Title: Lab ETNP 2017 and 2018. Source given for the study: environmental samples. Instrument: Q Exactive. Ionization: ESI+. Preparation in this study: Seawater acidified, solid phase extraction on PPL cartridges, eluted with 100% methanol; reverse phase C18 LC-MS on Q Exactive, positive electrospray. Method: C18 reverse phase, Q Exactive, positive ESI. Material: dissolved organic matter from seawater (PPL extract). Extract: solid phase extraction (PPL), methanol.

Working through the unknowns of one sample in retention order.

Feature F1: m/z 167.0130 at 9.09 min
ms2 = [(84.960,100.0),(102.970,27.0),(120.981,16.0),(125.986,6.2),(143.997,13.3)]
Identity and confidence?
Likely inorganic or metal-containing ion.

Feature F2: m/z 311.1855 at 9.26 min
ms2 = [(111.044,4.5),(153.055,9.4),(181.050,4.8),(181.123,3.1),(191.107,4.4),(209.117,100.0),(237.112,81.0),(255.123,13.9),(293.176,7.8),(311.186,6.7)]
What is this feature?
Ion C17H27O5+, likely [M+H]+ of C17H26O5; structure open.
Fragment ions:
- 111.044 C6H7O2+
- 153.055 C8H9O3+ (loss of C9H18O2)
- 181.050 C9H9O4+ (loss of C8H18O)
- 191.107 C12H15O2+ (loss of C5H12O3)
- 209.117 C12H17O3+ (loss of C5H10O2)
- 237.112 C13H17O4+ (loss of C4H10O)
- 255.123 C13H19O5+ (loss of C4H8)
- 293.176 C17H25O4+ (loss of H2O)
- 311.186 C17H27O5+ precursor

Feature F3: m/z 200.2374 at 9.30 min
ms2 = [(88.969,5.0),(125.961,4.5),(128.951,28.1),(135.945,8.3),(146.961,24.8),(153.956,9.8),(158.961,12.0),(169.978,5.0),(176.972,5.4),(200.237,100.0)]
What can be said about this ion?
Tentative composition C13H30N+. The call may need more than this one scan.

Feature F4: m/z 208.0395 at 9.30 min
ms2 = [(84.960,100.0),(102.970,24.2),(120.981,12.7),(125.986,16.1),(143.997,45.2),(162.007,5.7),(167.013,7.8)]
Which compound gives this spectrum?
Reads as calcium adduct ion (CaC7H10N3O2+).

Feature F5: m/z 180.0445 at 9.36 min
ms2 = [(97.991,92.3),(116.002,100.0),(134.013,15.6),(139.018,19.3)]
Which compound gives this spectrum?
Reads as calcium adduct ion (CaC6H10N3O+).

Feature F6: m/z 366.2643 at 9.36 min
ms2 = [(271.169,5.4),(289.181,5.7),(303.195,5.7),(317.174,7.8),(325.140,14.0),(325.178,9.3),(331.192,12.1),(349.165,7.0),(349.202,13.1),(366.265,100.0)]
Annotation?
Tentative composition C21H36NO4+. This ion alone may not settle the call.

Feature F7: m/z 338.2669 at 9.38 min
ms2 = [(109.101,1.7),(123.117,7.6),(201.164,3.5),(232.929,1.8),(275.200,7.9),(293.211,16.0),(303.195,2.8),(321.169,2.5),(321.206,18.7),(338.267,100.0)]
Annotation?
Ion formula C18H37NNaO3+; adduct and structure open. This ion alone may not settle the call.

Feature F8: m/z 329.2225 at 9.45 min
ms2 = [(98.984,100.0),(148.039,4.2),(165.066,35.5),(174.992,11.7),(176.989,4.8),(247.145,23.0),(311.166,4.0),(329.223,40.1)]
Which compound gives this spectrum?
Ion C20H29N2O2+, likely [M+H]+ of C20H28N2O2; structure open.

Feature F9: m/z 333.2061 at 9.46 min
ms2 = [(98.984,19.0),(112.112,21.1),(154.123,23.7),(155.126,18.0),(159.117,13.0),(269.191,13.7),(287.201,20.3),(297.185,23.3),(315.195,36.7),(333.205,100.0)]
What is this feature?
Ion C20H29O4+, likely [M+H]+ of C20H28O4; structure open.
Fragment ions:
- 159.117 C12H15+ (loss of C8H14O4)
- 269.191 C19H25O+ (loss of CH2O2 + H2O)
- 287.201 C19H27O2+ (loss of CH2O2)
- 297.185 C20H25O2+ (loss of 2 H2O)
- 315.195 C20H27O3+ (loss of H2O)
- 333.205 C20H29O4+ precursor

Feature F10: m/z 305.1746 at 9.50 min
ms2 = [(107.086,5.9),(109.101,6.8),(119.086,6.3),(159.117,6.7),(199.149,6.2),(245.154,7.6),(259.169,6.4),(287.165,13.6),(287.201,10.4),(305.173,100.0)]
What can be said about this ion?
Neutral losses: H2O to 287.165, CH2O2 to 259.169, C2H4O2 to 245.154, C6H10O4 to 159.117. Small ions: 159.117 C12H15+, 119.086 C9H11+, 109.101 C8H13+, 107.086 C8H11+.

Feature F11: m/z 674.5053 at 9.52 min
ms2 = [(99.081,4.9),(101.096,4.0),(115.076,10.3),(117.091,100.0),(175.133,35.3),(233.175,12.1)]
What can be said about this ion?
Likely PPG (11), CC(O)COC(C)COC(C)COC(C)COC(C)COC(C)COC(C)COC(C)COC(C)COC(C)COC(C)CO (C33H68O12, [M+NH4]+). Likely class: Organooxygen compounds.
Chance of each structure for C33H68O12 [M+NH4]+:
- 0.71 PPG (11), CC(O)COC(C)COC(C)COC(C)COC(C)COC(C)COC(C)COC(C)COC(C)COC(C)COC(C)CO
- 0.29 other
Fragment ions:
- 99.081 C6H11O+
- 101.096 C6H13O+
- 115.076 C6H11O2+
- 117.091 C6H13O2+
- 175.133 C9H19O3+
- 233.175 C12H25O4+

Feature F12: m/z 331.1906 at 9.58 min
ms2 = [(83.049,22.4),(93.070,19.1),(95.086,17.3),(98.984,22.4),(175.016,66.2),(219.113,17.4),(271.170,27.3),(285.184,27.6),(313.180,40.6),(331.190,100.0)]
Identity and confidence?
Ion formula C20H27O4+; adduct and structure open.
Fragment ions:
- 83.049 C5H7O+
- 93.070 C7H9+
- 95.086 C7H11+
- 271.170 C18H23O2+ (loss of C2H4O2)
- 313.180 C20H25O3+ (loss of H2O)
- 331.190 C20H27O4+ precursor

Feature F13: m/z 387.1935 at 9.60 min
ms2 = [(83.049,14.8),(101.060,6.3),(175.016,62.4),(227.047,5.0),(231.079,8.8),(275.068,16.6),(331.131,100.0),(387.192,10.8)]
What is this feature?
Ranked ion formulas (unconfirmed): C19H32O6P+ (93% of fragment height). Neutral losses: C4H8 to 331.131. Small ions: 101.060 C5H9O2+, 83.049 C5H7O+.

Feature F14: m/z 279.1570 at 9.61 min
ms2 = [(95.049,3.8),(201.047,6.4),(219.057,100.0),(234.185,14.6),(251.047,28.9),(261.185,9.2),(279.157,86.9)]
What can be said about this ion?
Ion formula C14H24NaO4+; adduct and structure open. This ion alone may not settle the call.

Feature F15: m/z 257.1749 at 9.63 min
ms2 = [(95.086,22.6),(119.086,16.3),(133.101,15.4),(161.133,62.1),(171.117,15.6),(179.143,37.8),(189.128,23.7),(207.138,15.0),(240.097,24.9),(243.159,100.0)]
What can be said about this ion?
A weak lead: FA 13:2;O2 methyl ester, C14H24O4, [M+H]+.
Fragment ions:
- 95.086 C7H11+ (loss of C7H14O4)
- 119.086 C9H11+ (loss of C5H14O4)
- 133.101 C10H13+ (loss of C4H12O4)
- 161.133 C12H17+ (loss of C2H8O4)
- 171.117 C13H15+ (loss of CH10O4)
- 179.143 C12H19O+ (loss of C2H6O3)
- 189.128 C13H17O+ (loss of CH8O3)
- 207.138 C13H19O2+ (loss of CH6O2)
- 243.159 C13H23O4+ (loss of CH2)

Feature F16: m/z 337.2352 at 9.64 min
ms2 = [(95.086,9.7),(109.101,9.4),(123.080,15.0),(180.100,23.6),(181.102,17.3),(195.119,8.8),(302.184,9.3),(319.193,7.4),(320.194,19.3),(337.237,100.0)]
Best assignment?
Small ions: 123.080 C8H11O+, 109.101 C8H13+, 95.086 C7H11+.

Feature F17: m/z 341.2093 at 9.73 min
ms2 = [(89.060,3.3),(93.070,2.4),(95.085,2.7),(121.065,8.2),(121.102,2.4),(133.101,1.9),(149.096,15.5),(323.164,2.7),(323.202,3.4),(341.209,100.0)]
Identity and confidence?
Ion C20H30NaO3+, likely [M+Na]+ of C20H30O3; structure open.
Fragment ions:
- 93.070 C7H9+
- 95.085 C7H11+
- 121.065 C8H9O+
- 121.102 C9H13+
- 133.101 C10H13+
- 149.096 C10H13O+ (loss of C10H17NaO2)
- 341.209 C20H30NaO3+ precursor

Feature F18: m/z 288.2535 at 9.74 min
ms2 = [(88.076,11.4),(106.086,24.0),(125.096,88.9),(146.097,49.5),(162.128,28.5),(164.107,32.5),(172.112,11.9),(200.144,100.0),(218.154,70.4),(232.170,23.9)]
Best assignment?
Ion formula C16H34NO3+; adduct and structure open. A better scan would help confirm this. Some main peaks are unassigned, so the spectrum may be mixed.

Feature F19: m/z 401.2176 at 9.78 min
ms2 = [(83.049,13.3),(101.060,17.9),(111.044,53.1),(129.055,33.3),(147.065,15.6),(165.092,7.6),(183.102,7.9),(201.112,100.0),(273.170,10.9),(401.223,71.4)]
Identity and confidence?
Possibly a dimer of the ion at 201.112. Ranked ion formulas (unconfirmed): C20H33O8+ (93% of fragment height). If right, neutral C20H32O8, [M+H]+. If C20H33O8+: main product ions: 273.170 C14H25O5+, 201.112 C10H17O4+, 183.102 C10H15O3+, 165.092 C10H13O2+, 147.065 C6H11O4+, 129.055 C6H9O3+, 111.044 C6H7O2+, 101.060 C5H9O2+, 83.049 C5H7O+.

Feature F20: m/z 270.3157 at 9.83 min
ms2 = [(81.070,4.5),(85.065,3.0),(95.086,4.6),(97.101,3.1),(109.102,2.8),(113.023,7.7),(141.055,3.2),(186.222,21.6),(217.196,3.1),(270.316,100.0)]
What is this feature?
Ion formula C18H40N+; adduct and structure open.

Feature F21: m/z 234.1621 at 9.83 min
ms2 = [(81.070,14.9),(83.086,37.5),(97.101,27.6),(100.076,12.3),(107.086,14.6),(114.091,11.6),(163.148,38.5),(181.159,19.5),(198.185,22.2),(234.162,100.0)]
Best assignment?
Tentative composition C12H25ClNO+.
Fragment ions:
- 81.070 C6H9+ (loss of C6H16ClNO)
- 83.086 C6H11+ (loss of C6H14ClNO)
- 97.101 C7H13+ (loss of C5H12ClNO)
- 100.076 C5H10NO+ (loss of C7H15Cl)
- 107.086 C8H11+ (loss of C4H14ClNO)
- 114.091 C6H12NO+ (loss of C6H13Cl)
- 198.185 C12H24NO+ (loss of HCl)
- 234.162 C12H25ClNO+ precursor

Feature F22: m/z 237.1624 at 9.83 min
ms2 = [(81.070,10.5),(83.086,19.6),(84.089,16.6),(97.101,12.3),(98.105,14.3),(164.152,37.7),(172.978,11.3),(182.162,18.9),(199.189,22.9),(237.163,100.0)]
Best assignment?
Small ions: 97.101 C7H13+, 83.086 C6H11+, 81.070 C6H9+.

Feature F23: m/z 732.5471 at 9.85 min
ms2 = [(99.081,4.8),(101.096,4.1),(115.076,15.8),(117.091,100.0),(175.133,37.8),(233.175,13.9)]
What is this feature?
Likely PPG (12), CC(O)COC(C)COC(C)COC(C)COC(C)COC(C)COC(C)COC(C)COC(C)COC(C)COC(C)COC(C)CO (C36H74O13, [M+NH4]+). Likely class: Organooxygen compounds.
Chance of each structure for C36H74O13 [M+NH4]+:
- 0.89 PPG (12), CC(O)COC(C)COC(C)COC(C)COC(C)COC(C)COC(C)COC(C)COC(C)COC(C)COC(C)COC(C)CO
- 0.11 other
Fragment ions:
- 99.081 C6H11O+
- 101.096 C6H13O+
- 115.076 C6H11O2+
- 117.091 C6H13O2+
- 175.133 C9H19O3+
- 233.175 C12H25O4+

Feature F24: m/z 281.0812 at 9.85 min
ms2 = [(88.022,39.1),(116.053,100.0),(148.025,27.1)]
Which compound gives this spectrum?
Likely S-(diethylcarbamothioylsulfanyl) N,N-diethylcarbamothioate, CCN(CC)C(=O)SSC(=S)N(CC)CC (C10H20N2OS3, [M+H]+).
Chance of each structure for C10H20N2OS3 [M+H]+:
- 0.73 S-(diethylcarbamothioylsulfanyl) N,N-diethylcarbamothioate, CCN(CC)C(=O)SSC(=S)N(CC)CC
- 0.27 other
Fragment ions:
- 88.022 C3H6NS+ (loss of C7H15NOS2)
- 116.053 C5H10NS+ (loss of C5H11NOS2)
- 148.025 C5H10NS2+ (loss of C5H11NOS)

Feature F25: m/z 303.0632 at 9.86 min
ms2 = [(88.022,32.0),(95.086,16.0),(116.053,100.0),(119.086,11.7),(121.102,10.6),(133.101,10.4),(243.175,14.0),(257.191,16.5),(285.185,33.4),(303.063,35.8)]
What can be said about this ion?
[M+Na]+ of C10H20N2OS3; best candidate, uncertain: S-(diethylcarbamothioylsulfanyl) N,N-diethylcarbamothioate, CCN(CC)C(=O)SSC(=S)N(CC)CC. This ion alone may not settle the call.
Fragment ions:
- 88.022 C3H6NS+
- 95.086 C7H11+
- 116.053 C5H10NS+ (loss of C5H10NNaOS2)
- 119.086 C9H11+ (loss of CH9N2NaOS3)
- 121.102 C9H13+ (loss of CH7N2NaOS3)
- 133.101 C10H13+ (loss of H7N2NaOS3)
- 303.063 C10H20N2NaOS3+ precursor

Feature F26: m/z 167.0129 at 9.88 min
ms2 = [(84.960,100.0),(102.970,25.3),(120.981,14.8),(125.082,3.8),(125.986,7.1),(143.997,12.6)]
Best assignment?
Likely inorganic or metal-containing ion.

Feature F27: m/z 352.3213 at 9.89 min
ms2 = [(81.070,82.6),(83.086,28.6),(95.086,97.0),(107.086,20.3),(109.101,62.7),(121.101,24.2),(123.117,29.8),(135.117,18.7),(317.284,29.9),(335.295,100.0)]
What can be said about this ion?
A weak lead: FA 22:3, C22H38O2, [M+NH4]+.
Fragment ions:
- 81.070 C6H9+
- 83.086 C6H11+
- 95.086 C7H11+
- 107.086 C8H11+
- 109.101 C8H13+
- 121.101 C9H13+
- 123.117 C9H15+
- 135.117 C10H15+
- 317.284 C22H37O+ (loss of H2O + NH3)
- 335.295 C22H39O2+ (loss of NH3)

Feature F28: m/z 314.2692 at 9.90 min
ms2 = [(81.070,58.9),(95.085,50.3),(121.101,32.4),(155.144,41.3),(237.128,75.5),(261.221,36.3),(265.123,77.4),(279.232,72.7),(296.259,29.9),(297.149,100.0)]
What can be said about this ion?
Ion formula C18H36NO3+; adduct and structure open.
Fragment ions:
- 81.070 C6H9+
- 95.085 C7H11+
- 121.101 C9H13+ (loss of C9H23NO3)
- 155.144 C10H19O+ (loss of C8H17NO2)
- 261.221 C18H29O+ (loss of 2 H2O + NH3)
- 279.232 C18H31O2+ (loss of H2O + NH3)
- 296.259 C18H34NO2+ (loss of H2O)

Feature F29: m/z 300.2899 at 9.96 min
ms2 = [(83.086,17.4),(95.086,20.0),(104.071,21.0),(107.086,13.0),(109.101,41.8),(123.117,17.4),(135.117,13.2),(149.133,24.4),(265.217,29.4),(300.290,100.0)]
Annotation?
Ion C18H38NO2+, likely [M+H]+ of C18H37NO2; structure open.
Fragment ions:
- 83.086 C6H11+
- 95.086 C7H11+
- 104.071 C4H10NO2+ (loss of C14H28)
- 107.086 C8H11+ (loss of C10H27NO2)
- 109.101 C8H13+ (loss of C10H25NO2)
- 123.117 C9H15+ (loss of C9H23NO2)
- 135.117 C10H15+ (loss of C8H23NO2)
- 149.133 C11H17+ (loss of C7H21NO2)
- 300.290 C18H38NO2+ precursor

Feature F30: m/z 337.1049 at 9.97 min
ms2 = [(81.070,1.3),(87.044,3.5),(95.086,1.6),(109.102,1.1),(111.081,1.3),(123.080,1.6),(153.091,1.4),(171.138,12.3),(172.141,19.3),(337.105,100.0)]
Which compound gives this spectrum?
Tentative composition C18H18NaO5+. A better scan would help confirm this.
